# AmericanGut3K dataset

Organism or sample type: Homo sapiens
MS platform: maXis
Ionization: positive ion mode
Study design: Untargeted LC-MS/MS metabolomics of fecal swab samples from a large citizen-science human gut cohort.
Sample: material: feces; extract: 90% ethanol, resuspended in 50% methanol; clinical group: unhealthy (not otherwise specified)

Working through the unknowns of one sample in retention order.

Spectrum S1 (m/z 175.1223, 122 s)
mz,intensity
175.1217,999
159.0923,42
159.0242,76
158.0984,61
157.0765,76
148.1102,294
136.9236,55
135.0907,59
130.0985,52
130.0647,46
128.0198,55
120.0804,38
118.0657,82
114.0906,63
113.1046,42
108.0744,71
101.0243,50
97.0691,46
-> Best ion formula, uncertain: C11H15N2+. Possibly formed in the source.

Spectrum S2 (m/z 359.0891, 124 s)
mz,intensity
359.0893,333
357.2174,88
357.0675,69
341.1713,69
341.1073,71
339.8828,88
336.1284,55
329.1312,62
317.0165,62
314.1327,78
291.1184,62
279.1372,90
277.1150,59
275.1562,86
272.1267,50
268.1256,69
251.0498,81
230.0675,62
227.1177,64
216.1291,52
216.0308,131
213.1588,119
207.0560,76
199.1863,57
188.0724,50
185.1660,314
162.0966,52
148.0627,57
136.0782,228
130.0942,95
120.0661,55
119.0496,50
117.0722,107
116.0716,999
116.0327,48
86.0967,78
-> C14H19N2O7S+; most likely C14H18N2O7S as [M+H]+. No structure assigned.

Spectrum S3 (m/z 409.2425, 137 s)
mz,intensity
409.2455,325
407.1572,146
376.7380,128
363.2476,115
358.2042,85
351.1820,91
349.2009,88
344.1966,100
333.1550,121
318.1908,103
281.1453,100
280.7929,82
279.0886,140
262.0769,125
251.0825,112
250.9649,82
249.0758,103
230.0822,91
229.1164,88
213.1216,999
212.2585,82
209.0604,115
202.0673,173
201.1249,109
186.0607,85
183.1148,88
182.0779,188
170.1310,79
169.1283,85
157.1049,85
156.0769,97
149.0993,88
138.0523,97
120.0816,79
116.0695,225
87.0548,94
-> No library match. No formula scored well. Low-mass fragments fit 120.0816 C8H10N+, 116.0695 C5H10NO2+, 87.0548 C3H7N2O+.

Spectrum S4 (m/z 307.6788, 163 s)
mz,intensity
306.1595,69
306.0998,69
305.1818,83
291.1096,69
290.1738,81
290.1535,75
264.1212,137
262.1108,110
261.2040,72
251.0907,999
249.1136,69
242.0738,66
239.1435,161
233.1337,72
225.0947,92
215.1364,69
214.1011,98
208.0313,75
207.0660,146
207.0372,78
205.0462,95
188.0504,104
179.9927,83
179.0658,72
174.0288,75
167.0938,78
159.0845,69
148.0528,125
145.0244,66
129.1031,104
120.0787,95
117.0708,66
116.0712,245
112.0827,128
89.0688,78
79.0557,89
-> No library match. No formula scored well.

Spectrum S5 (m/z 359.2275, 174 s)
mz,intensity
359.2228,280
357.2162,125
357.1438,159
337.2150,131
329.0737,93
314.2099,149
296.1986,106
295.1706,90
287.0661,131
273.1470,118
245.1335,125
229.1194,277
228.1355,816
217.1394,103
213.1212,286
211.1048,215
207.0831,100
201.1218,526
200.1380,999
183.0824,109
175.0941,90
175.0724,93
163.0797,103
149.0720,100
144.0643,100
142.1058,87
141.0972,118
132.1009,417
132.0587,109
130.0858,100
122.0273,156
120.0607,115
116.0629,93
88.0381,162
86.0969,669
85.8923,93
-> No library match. No formula scored well. Low-mass fragments fit 88.0381 C3H6NO2+, 86.0969 C5H12N+.

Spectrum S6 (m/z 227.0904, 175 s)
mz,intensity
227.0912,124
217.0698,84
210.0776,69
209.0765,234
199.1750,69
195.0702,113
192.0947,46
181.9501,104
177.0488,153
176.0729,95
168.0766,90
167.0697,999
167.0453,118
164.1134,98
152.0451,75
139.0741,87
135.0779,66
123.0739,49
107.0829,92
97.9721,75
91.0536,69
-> C11H15O5+; most likely C11H14O5 as [M+H]+. No structure assigned.
Assigned peaks: 91.0536 C7H7+; 139.0741 C8H11O2+ (C3H4O3 lost); 167.0697 C9H11O3+ (C2H4O2 lost); 227.0912 C11H15O5+ (precursor)

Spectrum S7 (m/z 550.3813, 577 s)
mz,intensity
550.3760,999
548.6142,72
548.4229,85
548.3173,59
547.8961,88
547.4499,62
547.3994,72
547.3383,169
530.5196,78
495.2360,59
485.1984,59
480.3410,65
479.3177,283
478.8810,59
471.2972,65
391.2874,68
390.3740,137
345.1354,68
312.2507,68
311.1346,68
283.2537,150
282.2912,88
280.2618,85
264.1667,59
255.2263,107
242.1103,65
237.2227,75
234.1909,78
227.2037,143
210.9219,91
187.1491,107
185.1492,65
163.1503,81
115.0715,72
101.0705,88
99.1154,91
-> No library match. No formula scored well. Low-mass fragments fit 101.0705 C4H9N2O+, 99.1154 C7H15+.

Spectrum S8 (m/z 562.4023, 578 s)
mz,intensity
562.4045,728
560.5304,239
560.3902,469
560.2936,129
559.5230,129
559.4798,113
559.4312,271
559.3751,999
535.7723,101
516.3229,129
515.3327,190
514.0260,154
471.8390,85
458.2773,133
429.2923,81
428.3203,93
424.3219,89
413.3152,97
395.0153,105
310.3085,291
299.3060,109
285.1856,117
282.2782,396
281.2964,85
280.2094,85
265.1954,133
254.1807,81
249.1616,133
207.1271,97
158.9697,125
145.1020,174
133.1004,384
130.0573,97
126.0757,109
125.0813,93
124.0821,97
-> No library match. Ranked ion formulas (unconfirmed): C40H52NO+, score 0.19. Low-mass fragments fit 145.1020 C11H13+, 133.1004 C10H13+.
